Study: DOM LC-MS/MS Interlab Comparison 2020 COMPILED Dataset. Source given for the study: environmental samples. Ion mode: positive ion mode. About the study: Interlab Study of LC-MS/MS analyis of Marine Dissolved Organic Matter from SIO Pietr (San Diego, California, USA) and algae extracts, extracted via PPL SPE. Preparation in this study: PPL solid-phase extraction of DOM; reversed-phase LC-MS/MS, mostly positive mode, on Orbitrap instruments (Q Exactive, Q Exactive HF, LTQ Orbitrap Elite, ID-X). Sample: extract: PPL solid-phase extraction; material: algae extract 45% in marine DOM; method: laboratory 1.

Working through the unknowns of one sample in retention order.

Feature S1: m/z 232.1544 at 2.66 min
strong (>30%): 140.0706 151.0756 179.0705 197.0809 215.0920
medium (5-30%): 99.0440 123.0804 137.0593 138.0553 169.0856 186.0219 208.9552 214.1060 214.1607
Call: Best ion formula, uncertain: C11H22NO4+. This spectrum alone may not be enough to confirm it.

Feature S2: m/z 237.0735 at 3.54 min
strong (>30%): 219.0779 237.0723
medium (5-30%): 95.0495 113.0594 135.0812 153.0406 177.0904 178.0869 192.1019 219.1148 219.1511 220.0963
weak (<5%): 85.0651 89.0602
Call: The ion is C10H14NaO5+. Another ion of the same compound would help confirm this.

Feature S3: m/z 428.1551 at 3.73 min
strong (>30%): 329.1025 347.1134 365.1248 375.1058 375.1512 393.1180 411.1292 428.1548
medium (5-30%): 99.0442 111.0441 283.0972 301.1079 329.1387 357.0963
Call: Likely formula C19H22O10 ([M+NH4]+, ion C19H26NO10+).
Fragment ions: 99.0442 C5H7O2+; 111.0441 C6H7O2+; 283.0972 C17H15O4+ (C2H11NO6 lost); 301.1079 C17H17O5+ (C2H9NO5 lost); 329.1025 C18H17O6+ (CH9NO4 lost); 347.1134 C18H19O7+ (CH7NO3 lost); 357.0963 C19H17O7+ (H9NO3 lost); 393.1180 C19H21O9+ (H2O + NH3 lost); 411.1292 C19H23O10+ (NH3 lost); 428.1548 C19H26NO10+ (precursor)

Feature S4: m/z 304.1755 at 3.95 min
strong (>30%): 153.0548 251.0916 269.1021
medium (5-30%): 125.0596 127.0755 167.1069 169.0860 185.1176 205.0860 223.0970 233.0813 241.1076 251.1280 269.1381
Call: Likely formula C14H22O6 ([M+NH4]+, ion C14H26NO6+).
Fragment ions: 125.0596 C7H9O2+ (C7H17NO4 lost); 127.0755 C7H11O2+ (C7H15NO4 lost); 153.0548 C8H9O3+ (C6H17NO3 lost); 167.1069 C10H15O2+ (C4H11NO4 lost); 169.0860 C9H13O3+ (C5H13NO3 lost); 185.1176 C10H17O3+ (C4H9NO3 lost); 205.0860 C12H13O3+ (C2H13NO3 lost); 223.0970 C12H15O4+ (C2H11NO2 lost); 241.1076 C12H17O5+ (C2H9NO lost); 251.1280 C14H19O4+ (2 H2O + NH3 lost); 269.1381 C14H21O5+ (H2O + NH3 lost)

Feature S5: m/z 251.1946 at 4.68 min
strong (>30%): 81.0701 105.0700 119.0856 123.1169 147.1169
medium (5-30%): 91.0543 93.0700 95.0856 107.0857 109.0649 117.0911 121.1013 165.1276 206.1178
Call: Formula: undetermined. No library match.

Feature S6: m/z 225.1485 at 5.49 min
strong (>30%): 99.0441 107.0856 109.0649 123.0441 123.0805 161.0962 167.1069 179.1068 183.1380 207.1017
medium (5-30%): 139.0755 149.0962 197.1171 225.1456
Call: Likely formula C13H20O3 ([M+H]+, ion C13H21O3+).
Fragment ions: 99.0441 C5H7O2+ (C8H14O lost); 107.0856 C8H11+ (C5H10O3 lost); 109.0649 C7H9O+ (C6H12O2 lost); 123.0441 C7H7O2+ (C6H14O lost); 123.0805 C8H11O+ (C5H10O2 lost); 139.0755 C8H11O2+ (C5H10O lost); 149.0962 C10H13O+ (C3H8O2 lost); 161.0962 C11H13O+ (C2H8O2 lost); 167.1069 C10H15O2+ (C3H6O lost); 179.1068 C11H15O2+ (C2H6O lost); 183.1380 C11H19O2+ (C2H2O lost); 197.1171 C11H17O3+ (C2H4 lost)

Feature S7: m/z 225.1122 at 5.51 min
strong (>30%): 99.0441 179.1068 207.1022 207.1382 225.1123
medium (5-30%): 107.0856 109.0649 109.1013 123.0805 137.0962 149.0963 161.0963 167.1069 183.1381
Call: Likely formula C12H16O4 ([M+H]+, ion C12H17O4+).
Fragment ions: 99.0441 C5H7O2+ (C7H10O2 lost); 107.0856 C8H11+ (C4H6O4 lost); 109.0649 C7H9O+ (C5H8O3 lost); 109.1013 C8H13+ (C4H4O4 lost); 123.0805 C8H11O+ (C4H6O3 lost); 137.0962 C9H13O+ (C3H4O3 lost); 149.0963 C10H13O+ (C2H4O3 lost); 161.0963 C11H13O+ (CH2O2 + H2O lost); 167.1069 C10H15O2+ (C2H2O2 lost); 179.1068 C11H15O2+ (CH2O2 lost); 207.1022 C12H15O3+ (H2O lost); 225.1123 C12H17O4+ (precursor)

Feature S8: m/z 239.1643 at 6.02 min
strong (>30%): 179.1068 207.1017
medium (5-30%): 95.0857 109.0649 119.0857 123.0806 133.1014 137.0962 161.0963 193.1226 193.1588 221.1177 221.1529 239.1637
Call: Likely formula C14H22O3 ([M+H]+, ion C14H23O3+).
Fragment ions: 95.0857 C7H11+ (C7H12O3 lost); 109.0649 C7H9O+ (C7H14O2 lost); 119.0857 C9H11+ (C5H12O3 lost); 123.0806 C8H11O+ (C6H12O2 lost); 133.1014 C10H13+ (C4H10O3 lost); 137.0962 C9H13O+ (C5H10O2 lost); 161.0963 C11H13O+ (C3H10O2 lost); 179.1068 C11H15O2+ (C3H8O lost); 193.1226 C12H17O2+ (C2H6O lost); 193.1588 C13H21O+ (CH2O2 lost); 221.1529 C14H21O2+ (H2O lost); 239.1637 C14H23O3+ (precursor)

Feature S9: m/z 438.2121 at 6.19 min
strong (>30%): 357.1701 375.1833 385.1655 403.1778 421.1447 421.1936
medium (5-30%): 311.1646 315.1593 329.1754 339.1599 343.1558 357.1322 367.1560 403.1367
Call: Likely formula C22H28O8 ([M+NH4]+, ion C22H32NO8+).
Fragment ions: 311.1646 C20H23O3+ (C2H9NO5 lost); 315.1593 C19H23O4+ (C3H9NO4 lost); 329.1754 C20H25O4+ (C2H7NO4 lost); 339.1599 C21H23O4+ (CH9NO4 lost); 357.1701 C21H25O5+ (CH7NO3 lost); 385.1655 C22H25O6+ (2 H2O + NH3 lost)

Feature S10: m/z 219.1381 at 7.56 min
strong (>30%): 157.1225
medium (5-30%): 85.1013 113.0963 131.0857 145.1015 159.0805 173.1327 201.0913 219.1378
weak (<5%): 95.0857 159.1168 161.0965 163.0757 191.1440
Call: The ion is C14H19O2+.

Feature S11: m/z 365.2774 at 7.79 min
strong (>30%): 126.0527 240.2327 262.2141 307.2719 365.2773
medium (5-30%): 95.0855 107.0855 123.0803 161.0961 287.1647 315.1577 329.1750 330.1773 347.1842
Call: [M+Na]+ of C19H38N2O3; a weak lead is Lauramidopropyl betaine, CCCCCCCCCCCC(=O)NCCC[N+](C)(C)CC(=O)[O-] or something close to it. This spectrum alone may not be enough to confirm it.
Ranked candidates for C19H38N2O3 [M+Na]+: Lauramidopropyl betaine, CCCCCCCCCCCC(=O)NCCC[N+](C)(C)CC(=O)[O-]: 64%; something else: 36%
Fragment ions: 95.0855 C7H11+; 107.0855 C8H11+; 123.0803 C8H11O+; 126.0527 C4H9NNaO2+; 161.0961 C11H13O+; 240.2327 C15H30NO+ (C4H8NNaO2 lost); 262.2141 C15H29NNaO+ (C4H9NO2 lost); 307.2719 C17H36N2NaO+ (C2H2O2 lost); 365.2773 C19H38N2NaO3+ (precursor)

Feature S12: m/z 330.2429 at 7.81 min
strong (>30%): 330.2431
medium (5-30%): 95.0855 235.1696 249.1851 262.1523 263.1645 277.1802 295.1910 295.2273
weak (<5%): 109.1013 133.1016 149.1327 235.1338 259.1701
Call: Best ion formula, uncertain: C21H32NO2+.
Fragment ions: 95.0855 C7H11+; 109.1013 C8H13+; 133.1016 C10H13+ (C11H19NO2 lost); 149.1327 C11H17+ (C10H15NO2 lost); 235.1696 C15H23O2+ (C6H9N lost); 249.1851 C16H25O2+ (C5H7N lost); 259.1701 C17H23O2+ (C4H9N lost); 330.2431 C21H32NO2+ (precursor)

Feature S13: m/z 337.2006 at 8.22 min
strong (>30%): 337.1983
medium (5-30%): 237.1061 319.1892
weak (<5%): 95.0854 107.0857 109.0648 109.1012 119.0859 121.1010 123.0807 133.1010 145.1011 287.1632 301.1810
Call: Precursor loses H2O to 319.1892. By mass alone: 145.1011 C11H13+, 133.1010 C10H13+, 123.0807 C8H11O+, 119.0859 C9H11+, 109.1012 C8H13+, 109.0648 C7H9O+, 107.0857 C8H11+, 95.0854 C7H11+. Formula: undetermined. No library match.

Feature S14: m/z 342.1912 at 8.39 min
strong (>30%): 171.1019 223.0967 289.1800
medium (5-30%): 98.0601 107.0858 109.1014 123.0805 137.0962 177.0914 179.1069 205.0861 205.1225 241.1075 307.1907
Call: Likely formula C17H24O6 ([M+NH4]+, ion C17H28NO6+).
Fragment ions: 107.0858 C8H11+; 109.1014 C8H13+; 123.0805 C8H11O+; 137.0962 C9H13O+; 171.1019 C9H15O3+ (C8H13NO3 lost); 177.0914 C11H13O2+ (C6H15NO4 lost); 179.1069 C11H15O2+ (C6H13NO4 lost); 205.1225 C13H17O2+ (C4H11NO4 lost); 223.0967 C12H15O4+ (C5H13NO2 lost); 241.1075 C12H17O5+ (C5H11NO lost)

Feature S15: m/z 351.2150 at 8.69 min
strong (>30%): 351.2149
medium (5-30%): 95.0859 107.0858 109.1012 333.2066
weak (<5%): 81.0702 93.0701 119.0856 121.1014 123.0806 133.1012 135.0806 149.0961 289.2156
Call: Likely formula C20H30O5 ([M+H]+, ion C20H31O5+).
Fragment ions: 81.0702 C6H9+; 93.0701 C7H9+; 95.0859 C7H11+; 107.0858 C8H11+; 109.1012 C8H13+; 119.0856 C9H11+; 123.0806 C8H11O+; 133.1012 C10H13+; 135.0806 C9H11O+; 149.0961 C10H13O+; 289.2156 C19H29O2+ (CH2O3 lost); 333.2066 C20H29O4+ (H2O lost); 351.2149 C20H31O5+ (precursor)

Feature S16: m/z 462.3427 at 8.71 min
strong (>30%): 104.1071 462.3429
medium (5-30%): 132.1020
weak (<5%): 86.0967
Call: [M+H]+ of C24H47NO7; a weak lead is LDGCC 14:0, CCCCCCCCCCCCCC(=O)OCC(O)COC(OCC[N+](C)(C)C)C(=O)[O-] or something close to it.
Ranked candidates for C24H47NO7 [M+H]+: LDGCC 14:0, CCCCCCCCCCCCCC(=O)OCC(O)COC(OCC[N+](C)(C)C)C(=O)[O-]: 44%; something else: 56%
Fragment ions: 104.1071 C5H14NO+; 132.1020 C6H14NO2+; 462.3429 C24H48NO7+ (precursor)

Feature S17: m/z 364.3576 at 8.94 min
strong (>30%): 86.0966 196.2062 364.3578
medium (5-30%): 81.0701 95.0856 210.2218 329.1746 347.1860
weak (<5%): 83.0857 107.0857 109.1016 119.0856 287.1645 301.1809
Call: Best ion formula, uncertain: C24H46NO+.
Fragment ions: 81.0701 C6H9+; 83.0857 C6H11+; 86.0966 C5H12N+; 95.0856 C7H11+; 107.0857 C8H11+; 109.1016 C8H13+; 119.0856 C9H11+; 196.2062 C13H26N+ (C11H20O lost); 210.2218 C14H28N+ (C10H18O lost); 364.3578 C24H46NO+ (precursor)

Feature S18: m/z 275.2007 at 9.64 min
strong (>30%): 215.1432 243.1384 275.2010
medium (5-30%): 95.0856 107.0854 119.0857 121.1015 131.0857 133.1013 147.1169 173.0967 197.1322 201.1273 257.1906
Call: The ion is C18H27O2+.
Fragment ions: 95.0856 C7H11+ (C11H16O2 lost); 107.0854 C8H11+ (C10H16O2 lost); 119.0857 C9H11+ (C9H16O2 lost); 131.0857 C10H11+ (C8H16O2 lost); 133.1013 C10H13+ (C8H14O2 lost); 147.1169 C11H15+ (C7H12O2 lost); 173.0967 C12H13O+ (C6H14O lost); 197.1322 C15H17+ (C3H10O2 lost); 201.1273 C14H17O+ (C4H10O lost); 215.1432 C15H19O+ (C3H8O lost); 257.1906 C18H25O+ (H2O lost); 275.2010 C18H27O2+ (precursor)

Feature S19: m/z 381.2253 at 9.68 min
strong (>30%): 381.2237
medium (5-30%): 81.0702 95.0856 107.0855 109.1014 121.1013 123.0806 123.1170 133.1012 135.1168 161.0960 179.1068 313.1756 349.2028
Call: Likely formula C19H34O6 ([M+Na]+, ion C19H34NaO6+). Likely class: Fatty Acyls. Another ion of the same compound would help confirm this.
Fragment ions: 81.0702 C6H9+; 95.0856 C7H11+; 107.0855 C8H11+; 109.1014 C8H13+; 123.0806 C8H11O+; 123.1170 C9H15+; 133.1012 C10H13+; 135.1168 C10H15+; 161.0960 C11H13O+; 179.1068 C11H15O2+; 381.2237 C19H34NaO6+ (precursor)

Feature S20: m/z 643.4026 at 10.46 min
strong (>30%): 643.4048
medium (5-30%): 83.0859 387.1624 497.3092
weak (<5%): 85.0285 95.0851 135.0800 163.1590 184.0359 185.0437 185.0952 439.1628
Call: By mass alone: 95.0851 C7H11+, 85.0285 C4H5O2+, 83.0859 C6H11+. Formula: undetermined. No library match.

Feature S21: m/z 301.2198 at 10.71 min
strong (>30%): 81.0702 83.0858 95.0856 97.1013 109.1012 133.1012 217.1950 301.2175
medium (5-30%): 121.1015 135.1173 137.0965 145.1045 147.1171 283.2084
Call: Precursor loses H2O to 283.2084. Formula candidates: C17H33O2S+, score 0.93. Assuming C17H33O2S+: peaks explained: 283.2084 C17H31OS+, 217.1950 C16H25+, 147.1171 C11H15+, 145.1045 C8H17S+, 137.0965 C9H13O+, 135.1173 C10H15+, 133.1012 C10H13+, 109.1012 C8H13+, 97.1013 C7H13+, 95.0856 C7H11+, 83.0858 C6H11+, 81.0702 C6H9+. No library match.

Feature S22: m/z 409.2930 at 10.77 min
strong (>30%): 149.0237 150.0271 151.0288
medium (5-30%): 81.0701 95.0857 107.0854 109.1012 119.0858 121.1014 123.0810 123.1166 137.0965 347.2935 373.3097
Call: By mass alone: 137.0965 C9H13O+, 123.1166 C9H15+, 123.0810 C8H11O+, 119.0858 C9H11+, 109.1012 C8H13+, 107.0854 C8H11+, 95.0857 C7H11+, 81.0701 C6H9+. Formula: undetermined. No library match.

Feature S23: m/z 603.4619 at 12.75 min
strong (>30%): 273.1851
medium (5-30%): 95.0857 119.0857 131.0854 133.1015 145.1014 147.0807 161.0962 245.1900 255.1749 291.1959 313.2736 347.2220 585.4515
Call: Best ion formula, uncertain: C37H63O6+.
Fragment ions: 95.0857 C7H11+; 119.0857 C9H11+; 131.0854 C10H11+; 133.1015 C10H13+; 145.1014 C11H13+; 147.0807 C10H11O+; 161.0962 C11H13O+; 245.1900 C17H25O+; 255.1749 C18H23O+; 273.1851 C18H25O2+; 291.1959 C18H27O3+; 313.2736 C19H37O3+; 347.2220 C21H31O4+; 585.4515 C37H61O5+ (H2O lost)
